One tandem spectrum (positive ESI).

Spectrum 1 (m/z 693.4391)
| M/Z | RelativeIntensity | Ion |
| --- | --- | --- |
| 55.055 | 9 | C4H7+ |
| 67.055 | 7 | C5H7+ |
| 69.070 | 26 | C5H9+ |
| 107.050 | 84 | C7H7O+ |
| 121.065 | 7 | C8H9O+ |
| 123.045 | 42 | C7H7O2+ |
| 133.065 | 9 | C9H9O+ |
| 137.060 | 13 | C8H9O2+ |
| 149.061 | 26 | C9H9O2+ |
| 163.076 | 43 | C10H11O2+ |
| 167.035 | 90 | C8H7O4+ |
| 177.056 | 14 | C10H9O3+ |
| 177.092 | 23 | C11H13O2+ |
| 191.108 | 7 | C12H15O2+ |
| 263.201 | 7 | C17H27O2+ |
| 275.202 | 8 | C18H27O2+ |
| 289.182 | 43 | C18H25O3+ |
| 301.180 | 10 | C19H25O3+ |
| 307.191 | 100 | C18H27O4+ |
| 319.190 | 10 | C19H27O4+ |
| 369.243 | 16 | C24H33O3+ |
| 395.224 | 12 | C25H31O4+ |
ID: Best ion formula, uncertain: C42H61O8+. Confidence 0.80. Retention 494 s.

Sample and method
Species: Mus musculus
Mass spectrometer: Q Exactive
Project: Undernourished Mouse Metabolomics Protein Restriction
